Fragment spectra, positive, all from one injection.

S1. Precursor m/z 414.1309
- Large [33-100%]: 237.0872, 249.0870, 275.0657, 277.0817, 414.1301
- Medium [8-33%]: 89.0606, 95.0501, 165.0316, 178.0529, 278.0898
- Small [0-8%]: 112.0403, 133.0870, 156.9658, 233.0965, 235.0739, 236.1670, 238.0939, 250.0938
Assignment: Small ions: 133.0870 C6H13O3+, 95.0501 C6H7O+, 89.0606 C4H9O2+. Tentative formulas, best first: C20H20N3O7+, score 0.13. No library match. Retention time: 2.9 min.

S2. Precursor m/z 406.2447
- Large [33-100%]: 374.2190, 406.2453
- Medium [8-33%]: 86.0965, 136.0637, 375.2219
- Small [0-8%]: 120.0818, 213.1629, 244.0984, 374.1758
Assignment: Mass differences fit CH4O to 374.2190. Small ions: 86.0965 C5H12N+. No formula scored well. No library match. Retention time: 2.9 min.

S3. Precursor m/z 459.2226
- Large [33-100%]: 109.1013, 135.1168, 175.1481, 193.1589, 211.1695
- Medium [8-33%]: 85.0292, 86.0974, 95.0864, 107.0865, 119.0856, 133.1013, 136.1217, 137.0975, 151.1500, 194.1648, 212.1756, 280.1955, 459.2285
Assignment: Mass differences fit C12H20O10 to 135.1168. Small ions: 135.1168 C10H15+, 119.0856 C9H11+, 109.1013 C8H13+. No formula scored well. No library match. Retention time: 2.9 min.

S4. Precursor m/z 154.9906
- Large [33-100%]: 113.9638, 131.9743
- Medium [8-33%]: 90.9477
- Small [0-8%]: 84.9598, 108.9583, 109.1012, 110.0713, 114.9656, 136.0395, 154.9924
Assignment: Likely inorganic or metal-containing ion. Retention time: 3.0 min.

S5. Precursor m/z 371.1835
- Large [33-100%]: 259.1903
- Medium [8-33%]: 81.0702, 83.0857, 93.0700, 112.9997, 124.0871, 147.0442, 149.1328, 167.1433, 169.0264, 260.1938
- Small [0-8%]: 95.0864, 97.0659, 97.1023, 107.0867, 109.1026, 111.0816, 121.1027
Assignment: Tentative composition C20H28NaO5+. This spectrum alone may not be enough to confirm it. Retention time: 3.0 min.

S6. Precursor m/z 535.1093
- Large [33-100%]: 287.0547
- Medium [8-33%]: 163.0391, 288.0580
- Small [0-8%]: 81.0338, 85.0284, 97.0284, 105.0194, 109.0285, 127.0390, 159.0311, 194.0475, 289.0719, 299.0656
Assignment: Tentatively UNII-Y21Y84KXUM, O=C(O)CC(=O)OCC1OC(Oc2c(-c3ccc(O)cc3)oc3cc(O)cc(O)c3c2=O)C(O)C(O)C1O or a related isomer (C24H22O14, [M+H]+). Likely class: Flavonoids. Retention time: 3.0 min.
Structure candidates for C24H22O14 [M+H]+, most likely first: UNII-Y21Y84KXUM, O=C(O)CC(=O)OCC1OC(Oc2c(-c3ccc(O)cc3)oc3cc(O)cc(O)c3c2=O)C(O)C(O)C1O: 0.67; something else: 0.33

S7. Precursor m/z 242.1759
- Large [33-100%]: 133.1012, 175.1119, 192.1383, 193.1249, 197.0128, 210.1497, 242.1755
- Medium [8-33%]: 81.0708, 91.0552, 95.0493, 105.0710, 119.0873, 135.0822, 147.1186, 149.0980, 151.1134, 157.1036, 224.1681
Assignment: Mass differences fit CH4O to 210.1497, C3H9NO2 to 151.1134. Tentative composition C13H24NO3+. Another ion of the same compound would help confirm this. Retention time: 3.0 min.

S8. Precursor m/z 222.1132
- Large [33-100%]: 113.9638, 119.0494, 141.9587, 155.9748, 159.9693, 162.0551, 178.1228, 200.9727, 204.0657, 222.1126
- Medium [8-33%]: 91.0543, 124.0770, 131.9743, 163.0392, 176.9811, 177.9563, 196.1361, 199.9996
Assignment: Mass differences fit CO2 to 178.1228, C3H9N to 163.0392. Composition C12H16NO3+; not identified further. A better scan would help confirm this. Some main peaks are unassigned, so the spectrum may be mixed. Retention time: 3.0 min.

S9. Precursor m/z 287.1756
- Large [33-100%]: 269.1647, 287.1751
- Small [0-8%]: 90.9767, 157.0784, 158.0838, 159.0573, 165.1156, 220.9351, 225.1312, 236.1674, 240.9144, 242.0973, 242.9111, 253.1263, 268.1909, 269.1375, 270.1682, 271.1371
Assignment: Mass differences fit H2O to 269.1647. Likely formula C17H22N2O2 ([M+H]+, ion C17H23N2O2+). Retention time: 3.0 min.

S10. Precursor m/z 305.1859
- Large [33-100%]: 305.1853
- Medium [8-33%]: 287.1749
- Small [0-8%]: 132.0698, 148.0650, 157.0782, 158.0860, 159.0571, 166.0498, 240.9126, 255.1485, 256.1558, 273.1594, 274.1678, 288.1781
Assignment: Mass differences fit H2O to 287.1749, CH4O to 273.1594. Main product ions: 287.1749 C17H23N2O2+, 273.1594 C16H21N2O2+, 255.1485 C16H19N2O+, 166.0498 C8H8NO3+. Tentative composition C17H25N2O3+. Retention time: 3.0 min.

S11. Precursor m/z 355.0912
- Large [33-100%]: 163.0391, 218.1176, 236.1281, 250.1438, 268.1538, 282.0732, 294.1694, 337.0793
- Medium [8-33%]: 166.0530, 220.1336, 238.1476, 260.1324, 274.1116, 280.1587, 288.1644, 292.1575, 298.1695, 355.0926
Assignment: Mass differences fit H2O to 337.0793. No formula scored well. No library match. Retention time: 3.0 min.

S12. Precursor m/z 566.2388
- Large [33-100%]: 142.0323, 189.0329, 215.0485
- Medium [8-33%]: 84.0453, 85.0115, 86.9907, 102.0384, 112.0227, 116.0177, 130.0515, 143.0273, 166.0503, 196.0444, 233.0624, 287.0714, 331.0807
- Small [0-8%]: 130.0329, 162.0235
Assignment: Assigned ions: 331.0807 C9H19N2O9S+, 166.0503 C8H8NO3+, 143.0273 C5H7N2OS+, 142.0323 C6H8NOS+, 86.9907 C3H3OS+, 84.0453 C4H6NO+. Tentative composition C23H40N3O11S+. Retention time: 3.0 min.

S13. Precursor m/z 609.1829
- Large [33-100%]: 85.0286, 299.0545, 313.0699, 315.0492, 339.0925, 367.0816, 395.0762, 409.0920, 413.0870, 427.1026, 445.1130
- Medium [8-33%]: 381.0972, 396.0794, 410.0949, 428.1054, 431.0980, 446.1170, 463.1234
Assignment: Mass differences fit C6H10O4 to 463.1234. Likely formula C28H32O15 ([M+H]+, ion C28H33O15+). Retention time: 3.0 min.

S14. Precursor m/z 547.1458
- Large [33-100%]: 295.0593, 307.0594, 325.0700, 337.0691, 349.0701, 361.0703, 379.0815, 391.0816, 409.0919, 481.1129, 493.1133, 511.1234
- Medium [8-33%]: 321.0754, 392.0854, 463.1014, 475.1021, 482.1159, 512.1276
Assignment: Mass differences fit 2 H2O to 511.1234, 3 H2O to 493.1133. Composition C26H27O13+; not identified further. Likely class: Flavonoids. Retention time: 3.0 min.

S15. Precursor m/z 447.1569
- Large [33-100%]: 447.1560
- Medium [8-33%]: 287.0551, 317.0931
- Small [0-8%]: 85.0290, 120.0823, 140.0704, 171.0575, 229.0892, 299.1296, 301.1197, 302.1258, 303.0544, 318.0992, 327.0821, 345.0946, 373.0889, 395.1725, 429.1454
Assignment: Mass differences fit H2O to 429.1454. Likely formula C20H28N2O6S ([M+Na]+, ion C20H28N2NaO6S+). A better scan would help confirm this. Retention time: 3.0 min.

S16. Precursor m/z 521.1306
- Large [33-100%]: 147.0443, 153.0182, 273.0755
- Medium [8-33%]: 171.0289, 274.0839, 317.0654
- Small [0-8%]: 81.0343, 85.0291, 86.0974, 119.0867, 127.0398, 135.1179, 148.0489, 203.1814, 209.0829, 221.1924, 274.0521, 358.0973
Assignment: Fragments: 317.0654 C16H13O7+, 273.0755 C15H13O5+, 171.0289 C7H7O5+, 153.0182 C7H5O4+, 147.0443 C9H7O2+, 127.0398 C6H7O3+. Tentatively O=C(O)CC(=O)OCC1OC(Oc2cc(O)c3c(c2)OC(c2ccc(O)cc2)CC3=O)C(O)C(O)C1O or a related isomer (C24H24O13, [M+H]+). Likely class: Flavonoids. Retention time: 3.0 min.
Structure candidates for C24H24O13 [M+H]+, most likely first: O=C(O)CC(=O)OCC1OC(Oc2cc(O)c3c(c2)OC(c2ccc(O)cc2)CC3=O)C(O)C(O)C1O: 0.32; something else: 0.68

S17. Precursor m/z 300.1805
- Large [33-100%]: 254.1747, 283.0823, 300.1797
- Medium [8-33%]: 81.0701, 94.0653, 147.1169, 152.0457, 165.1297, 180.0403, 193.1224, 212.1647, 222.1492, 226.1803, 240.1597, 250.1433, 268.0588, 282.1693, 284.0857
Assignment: Mass differences fit H2O to 282.1693, CH2O2 to 254.1747, C2H4O2 to 240.1597, C2H2O3 to 226.1803. Assigned ions: 282.1693 C15H24NO4+, 254.1747 C14H24NO3+, 226.1803 C13H24NO2+. Tentative composition C15H26NO5+. Retention time: 3.0 min.

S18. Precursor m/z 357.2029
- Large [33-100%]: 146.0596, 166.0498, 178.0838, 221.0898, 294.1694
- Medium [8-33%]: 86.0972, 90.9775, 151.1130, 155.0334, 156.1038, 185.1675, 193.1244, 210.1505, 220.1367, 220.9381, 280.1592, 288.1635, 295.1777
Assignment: Small ions: 86.0972 C5H12N+. No formula scored well. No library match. Retention time: 3.0 min.

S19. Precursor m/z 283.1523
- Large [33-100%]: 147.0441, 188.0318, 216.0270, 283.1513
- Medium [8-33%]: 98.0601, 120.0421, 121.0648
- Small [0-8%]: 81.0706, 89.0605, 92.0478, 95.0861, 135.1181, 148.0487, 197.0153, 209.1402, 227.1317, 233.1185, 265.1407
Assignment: Mass differences fit H2O to 265.1407. Fragment formulas: 265.1407 C13H22NaO4+, 121.0648 C8H9O+. Tentative composition C13H24NaO5+. Retention time: 3.0 min.

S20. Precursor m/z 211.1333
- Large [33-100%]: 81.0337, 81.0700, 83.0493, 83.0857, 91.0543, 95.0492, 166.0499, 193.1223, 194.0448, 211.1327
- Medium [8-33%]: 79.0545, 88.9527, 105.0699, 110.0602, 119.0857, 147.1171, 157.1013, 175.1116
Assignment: Mass differences fit H2O to 193.1223, 2 H2O to 175.1116, 3 H2O to 157.1013, CH2O2 + H2O to 147.1171. Fragment formulas: 193.1223 C12H17O2+, 95.0492 C6H7O+, 91.0543 C7H7+, 83.0857 C6H11+, 83.0493 C5H7O+, 81.0337 C5H5O+. Tentatively 2-furan-octanoic acid, O=C(O)CCCCCCCc1ccco1 (C12H18O3, [M+H]+). Retention time: 3.1 min.
Structure candidates for C12H18O3 [M+H]+, most likely first: 2-furan-octanoic acid, O=C(O)CCCCCCCc1ccco1: 0.52; something else: 0.48

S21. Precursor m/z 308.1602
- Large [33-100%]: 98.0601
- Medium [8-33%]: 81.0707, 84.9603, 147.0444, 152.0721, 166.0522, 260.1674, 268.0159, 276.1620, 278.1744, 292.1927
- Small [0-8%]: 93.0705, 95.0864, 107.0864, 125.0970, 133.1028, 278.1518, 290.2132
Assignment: Small ions: 107.0864 C8H11+, 93.0705 C7H9+, 81.0707 C6H9+. No formula scored well. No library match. Retention time: 3.1 min.

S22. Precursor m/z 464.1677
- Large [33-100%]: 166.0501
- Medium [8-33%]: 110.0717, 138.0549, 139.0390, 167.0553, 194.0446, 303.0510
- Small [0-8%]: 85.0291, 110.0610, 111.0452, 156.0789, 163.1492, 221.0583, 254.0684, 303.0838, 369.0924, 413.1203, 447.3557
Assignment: Small ions: 110.0610 C6H8NO+. Tentative formulas, best first: C21H26N3O9+, score 0.12. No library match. Retention time: 3.1 min.

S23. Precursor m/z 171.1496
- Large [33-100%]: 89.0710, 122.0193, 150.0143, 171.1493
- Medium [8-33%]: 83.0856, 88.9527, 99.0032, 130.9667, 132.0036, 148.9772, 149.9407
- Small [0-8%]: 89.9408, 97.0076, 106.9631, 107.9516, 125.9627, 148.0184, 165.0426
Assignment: Tentative composition C9H19N2O+. This spectrum alone may not be enough to confirm it. Some main peaks are unassigned, so the spectrum may be mixed. Retention time: 3.1 min.

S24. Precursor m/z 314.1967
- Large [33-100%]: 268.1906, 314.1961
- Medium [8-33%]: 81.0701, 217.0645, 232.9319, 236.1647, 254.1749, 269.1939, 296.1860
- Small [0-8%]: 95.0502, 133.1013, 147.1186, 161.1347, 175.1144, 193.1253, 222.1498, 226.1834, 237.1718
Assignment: Mass differences fit H2O to 296.1860, CH2O2 to 268.1906, C2H4O2 to 254.1749. Fragment formulas: 296.1860 C16H26NO4+, 268.1906 C15H26NO3+, 254.1749 C14H24NO3+, 236.1647 C14H22NO2+. Tentative composition C16H28NO5+. Retention time: 3.1 min.

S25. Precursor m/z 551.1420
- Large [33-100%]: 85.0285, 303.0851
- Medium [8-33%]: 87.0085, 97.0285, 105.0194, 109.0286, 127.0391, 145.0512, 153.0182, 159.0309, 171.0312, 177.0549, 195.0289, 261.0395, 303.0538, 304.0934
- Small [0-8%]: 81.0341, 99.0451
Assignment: Likely formula C25H26O14 ([M+H]+, ion C25H27O14+). A better scan would help confirm this. Retention time: 3.1 min.
Structure candidates for C25H26O14 [M+H]+, most likely first: COc1ccc(C2CC(=O)c3c(O)cc(OC4OC(COC(=O)CC(=O)O)C(O)C(O)C4O)cc3O2)cc1O (in silico): 0.13; something else: 0.87

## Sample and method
Organism or sample type: Zea mays
Instrument: Q-Exactive
Study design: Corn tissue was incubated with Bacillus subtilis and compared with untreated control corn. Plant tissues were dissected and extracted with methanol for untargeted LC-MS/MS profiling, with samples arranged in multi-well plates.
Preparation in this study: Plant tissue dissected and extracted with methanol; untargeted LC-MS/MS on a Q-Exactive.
Treatment: untreated control
Material: corn plant tissue
Extract: methanol
Data set: Corn-Bacillus Interaction V
MassIVE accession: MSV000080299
